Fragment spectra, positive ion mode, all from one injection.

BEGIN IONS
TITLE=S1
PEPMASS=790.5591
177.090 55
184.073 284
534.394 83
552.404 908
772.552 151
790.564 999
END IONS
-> Best ion formula, uncertain: C42H81NO10P+. Estimated probability 0.59. Eluted at 3.4 min.
Peak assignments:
- 177.090 = C11H13O2+
- 184.073 = C5H15NO4P+
- 534.394 = C28H57NO6P+
- 552.404 = C28H59NO7P+
- 772.552 = C42H79NO9P+ (H2O lost)
- 790.564 = precursor

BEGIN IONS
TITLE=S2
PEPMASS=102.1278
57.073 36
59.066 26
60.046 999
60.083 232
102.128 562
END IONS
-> Best ion formula, uncertain: C6H16N+. Some main peaks are unassigned, so the spectrum may be mixed. Eluted at 3.4 min.

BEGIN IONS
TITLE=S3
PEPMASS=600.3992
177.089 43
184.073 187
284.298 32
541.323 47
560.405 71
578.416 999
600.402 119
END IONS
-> Ion formula C30H60NNaO7P+; adduct and structure open. A better scan would help confirm this. Some main peaks are unassigned, so the spectrum may be mixed. Eluted at 3.4 min.

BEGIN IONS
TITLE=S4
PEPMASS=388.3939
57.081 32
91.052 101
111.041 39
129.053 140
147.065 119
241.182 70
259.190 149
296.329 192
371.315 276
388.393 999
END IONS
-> Ion formula C27H50N+; adduct and structure open. Eluted at 3.5 min.

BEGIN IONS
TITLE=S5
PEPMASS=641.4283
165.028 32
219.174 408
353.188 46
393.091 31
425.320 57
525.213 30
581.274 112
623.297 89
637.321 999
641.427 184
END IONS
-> Best ion formula, uncertain: C32H63N2NaO7P+. Another ion of the same compound would help confirm this. Some main peaks are unassigned, so the spectrum may be mixed. Eluted at 3.5 min.

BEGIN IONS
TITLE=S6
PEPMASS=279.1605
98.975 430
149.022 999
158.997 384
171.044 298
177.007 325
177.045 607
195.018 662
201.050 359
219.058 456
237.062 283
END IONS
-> Ion formula C16H23O4+; adduct and structure open. Possibly formed in the source. Some main peaks are unassigned, so the spectrum may be mixed. Eluted at 3.5 min.

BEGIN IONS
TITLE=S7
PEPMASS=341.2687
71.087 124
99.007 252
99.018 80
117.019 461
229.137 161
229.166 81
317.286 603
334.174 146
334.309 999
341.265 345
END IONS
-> Likely formula C20H36O4 ([M+H]+, ion C20H37O4+). Some main peaks are unassigned, so the spectrum may be mixed. Eluted at 3.5 min.

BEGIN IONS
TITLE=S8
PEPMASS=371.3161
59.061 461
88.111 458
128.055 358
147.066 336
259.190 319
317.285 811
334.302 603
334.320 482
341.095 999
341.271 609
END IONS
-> Best ion formula, uncertain: C22H43O4+. A better scan would help confirm this. Some main peaks are unassigned, so the spectrum may be mixed. Eluted at 3.5 min.

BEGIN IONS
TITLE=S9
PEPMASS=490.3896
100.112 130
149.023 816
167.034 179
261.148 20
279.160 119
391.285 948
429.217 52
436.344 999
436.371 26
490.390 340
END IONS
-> Best ion formula, uncertain: C30H52NO4+. Estimated probability 0.66. Eluted at 3.6 min.
Peak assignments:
- 100.112 = C6H14N+
- 149.023 = C8H5O3+
- 167.034 = C8H7O4+
- 279.160 = C16H23O4+
- 391.285 = C24H39O4+ (C6H13N lost)
- 436.344 = C26H46NO4+ (C4H6 lost)
- 490.390 = precursor

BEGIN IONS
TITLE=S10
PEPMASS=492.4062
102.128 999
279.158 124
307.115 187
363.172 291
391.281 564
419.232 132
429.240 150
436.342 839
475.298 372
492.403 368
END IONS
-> Best ion formula, uncertain: C30H54NO4+. A better scan would help confirm this. Estimated probability 0.71. Eluted at 3.6 min.
Peak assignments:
- 102.128 = C6H16N+
- 279.158 = C16H23O4+
- 391.281 = C24H39O4+
- 436.342 = C26H46NO4+ (C4H8 lost)
- 492.403 = precursor

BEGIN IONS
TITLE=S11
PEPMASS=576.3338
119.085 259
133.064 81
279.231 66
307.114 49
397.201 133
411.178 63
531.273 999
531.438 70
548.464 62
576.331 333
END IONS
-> Mass differences fit C2H7N to 531.273. Candidate ion formulas, none certain: C35H46NO6+ 0.31; C28H51NO9P+ 0.09. Eluted at 3.6 min.

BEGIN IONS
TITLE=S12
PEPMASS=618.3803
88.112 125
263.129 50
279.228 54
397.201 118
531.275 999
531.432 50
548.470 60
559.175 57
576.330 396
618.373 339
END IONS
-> Mass differences fit C3H6 to 576.330. Small ions: 88.112 C5H14N+. Candidate ion formulas, none certain: C38H52NO6+ 0.25. Eluted at 3.6 min.

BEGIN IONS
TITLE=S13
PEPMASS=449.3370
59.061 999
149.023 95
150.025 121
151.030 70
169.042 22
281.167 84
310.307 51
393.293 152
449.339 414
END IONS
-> Small ions: 59.061 C2H7N2+. Candidate ion formulas, none certain: C26H45N2O4+ 0.16. Eluted at 3.7 min.

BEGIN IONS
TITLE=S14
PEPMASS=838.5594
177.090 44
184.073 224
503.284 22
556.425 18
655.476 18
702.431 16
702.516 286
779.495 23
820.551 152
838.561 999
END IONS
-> Best ion formula, uncertain: C46H81NO10P+. Estimated probability 0.71. Eluted at 3.7 min.
Peak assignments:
- 177.090 = C11H13O2+
- 184.073 = C5H15NO4P+
- 702.431 = C36H65NO10P+
- 820.551 = C46H79NO9P+ (H2O lost)
- 838.561 = precursor

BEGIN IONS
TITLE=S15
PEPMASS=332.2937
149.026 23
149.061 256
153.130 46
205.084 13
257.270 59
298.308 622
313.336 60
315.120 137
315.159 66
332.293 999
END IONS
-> Best ion formula, uncertain: C20H39NNaO+. Another ion of the same compound would help confirm this. Eluted at 3.7 min.

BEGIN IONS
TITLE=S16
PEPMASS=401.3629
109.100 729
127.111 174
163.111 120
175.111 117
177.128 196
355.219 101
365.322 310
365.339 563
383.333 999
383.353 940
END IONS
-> Mass differences fit H2O to 383.353, 2 H2O to 365.339. Eluted at 3.7 min.

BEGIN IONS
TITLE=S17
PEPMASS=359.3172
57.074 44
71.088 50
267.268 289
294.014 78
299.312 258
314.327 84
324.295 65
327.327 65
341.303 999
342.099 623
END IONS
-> Tentatively the lipid MG 18:0 (C21H42O4, [M+H]+). Estimated probability 0.67. Eluted at 3.7 min.
Peak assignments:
- 267.268 = C18H35O+ (C3H8O3 lost)
- 341.303 = C21H41O3+ (H2O lost)

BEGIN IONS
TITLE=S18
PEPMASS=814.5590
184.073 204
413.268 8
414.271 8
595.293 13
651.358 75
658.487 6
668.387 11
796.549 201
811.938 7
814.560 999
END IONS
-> Best ion formula, uncertain: C44H81NO10P+. Class: Glycerophospholipids. Estimated probability 0.83. Eluted at 3.8 min.
Peak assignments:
- 184.073 = C5H15NO4P+
- 796.549 = C44H79NO9P+ (H2O lost)
- 814.560 = precursor

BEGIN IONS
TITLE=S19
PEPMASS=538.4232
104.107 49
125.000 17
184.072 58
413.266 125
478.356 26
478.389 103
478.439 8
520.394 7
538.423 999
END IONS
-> Best ion formula, uncertain: C28H61NO6P+. Eluted at 3.8 min.

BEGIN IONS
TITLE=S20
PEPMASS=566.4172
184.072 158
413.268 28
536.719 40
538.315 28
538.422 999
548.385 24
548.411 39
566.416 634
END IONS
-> Likely the lipid LPC 21:0 (C29H60NO7P, [M+H]+). Estimated probability 0.70. Eluted at 3.8 min.
Peak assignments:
- 184.072 = C5H15NO4P+
- 538.422 = C28H61NO6P+ (CO lost)
- 566.416 = precursor

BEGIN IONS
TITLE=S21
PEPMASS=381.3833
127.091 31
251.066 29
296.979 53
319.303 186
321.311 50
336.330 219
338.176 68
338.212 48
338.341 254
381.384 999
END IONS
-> Ion formula C24H49N2O+; adduct and structure open. A better scan would help confirm this. Eluted at 3.9 min.

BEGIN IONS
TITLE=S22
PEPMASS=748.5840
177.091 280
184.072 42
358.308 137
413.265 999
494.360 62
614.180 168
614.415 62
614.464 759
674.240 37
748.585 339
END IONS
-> Candidate ion formulas, none certain: C41H83NO8P+ 0.52. If right, neutral C41H82NO8P, [M+H]+. Assuming C41H83NO8P+: peaks explained: 494.360 C25H53NO6P+, 413.265 C19H42O7P+, 184.072 C5H15NO4P+, 177.091 C11H13O2+. Eluted at 3.9 min.

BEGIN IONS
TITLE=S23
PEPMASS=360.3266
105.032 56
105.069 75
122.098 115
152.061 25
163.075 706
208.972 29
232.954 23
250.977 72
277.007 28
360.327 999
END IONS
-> Ion formula C24H42NO+; adduct and structure open. Eluted at 3.9 min.

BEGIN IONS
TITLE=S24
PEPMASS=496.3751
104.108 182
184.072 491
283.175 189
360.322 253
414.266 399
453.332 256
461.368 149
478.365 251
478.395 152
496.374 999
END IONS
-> Ion formula C25H55NO6P+; adduct and structure open. A better scan would help confirm this. Eluted at 3.9 min.

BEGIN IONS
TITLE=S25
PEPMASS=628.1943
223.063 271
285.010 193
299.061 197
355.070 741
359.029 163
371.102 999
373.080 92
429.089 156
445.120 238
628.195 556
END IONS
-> Reads as siloxane background ion. Estimated probability 0.95. Eluted at 4.0 min.

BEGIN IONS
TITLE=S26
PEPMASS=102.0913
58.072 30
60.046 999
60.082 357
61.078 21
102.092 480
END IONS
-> Best ion formula, uncertain: C5H12NO+. Estimated probability 0.81. Eluted at 4.0 min.
Peak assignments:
- 60.046 = C2H6NO+ (C3H6 lost)
- 102.092 = precursor

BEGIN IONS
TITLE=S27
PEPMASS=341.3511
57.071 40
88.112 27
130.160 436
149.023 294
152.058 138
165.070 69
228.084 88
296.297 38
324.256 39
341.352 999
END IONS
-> Small ions: 130.160 C8H20N+, 88.112 C5H14N+, 57.071 C4H9+. Eluted at 4.0 min.

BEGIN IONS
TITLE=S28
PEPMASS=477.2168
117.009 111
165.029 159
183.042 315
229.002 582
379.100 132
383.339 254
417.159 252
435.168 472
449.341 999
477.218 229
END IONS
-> Best ion formula, uncertain: C22H39O7P2+. A better scan would help confirm this. Eluted at 4.0 min.

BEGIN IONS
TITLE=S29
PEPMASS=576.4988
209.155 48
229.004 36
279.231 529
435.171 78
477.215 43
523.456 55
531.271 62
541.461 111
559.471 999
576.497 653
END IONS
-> Likely formula C36H62O4 ([M+NH4]+, ion C36H66NO4+). Estimated probability 0.74. Eluted at 4.0 min.
Peak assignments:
- 209.155 = C13H21O2+
- 279.231 = C18H31O2+
- 541.461 = C36H61O3+ (H2O + NH3 lost)
- 559.471 = C36H63O4+ (NH3 lost)
- 576.497 = precursor

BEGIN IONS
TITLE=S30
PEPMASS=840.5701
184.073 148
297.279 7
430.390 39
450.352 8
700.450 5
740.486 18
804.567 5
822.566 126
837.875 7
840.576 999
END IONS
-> Likely formula C46H82NO10P ([M+H]+, ion C46H83NO10P+). Class: Glycerophospholipids. Estimated probability 0.71. Eluted at 4.1 min.
Peak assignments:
- 184.073 = C5H15NO4P+
- 297.279 = C19H37O2+
- 430.390 = C25H52NO4+
- 740.486 = C40H71NO9P+
- 822.566 = C46H81NO9P+ (H2O lost)
- 840.576 = precursor

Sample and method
Sample: run type: pooled QC
Title: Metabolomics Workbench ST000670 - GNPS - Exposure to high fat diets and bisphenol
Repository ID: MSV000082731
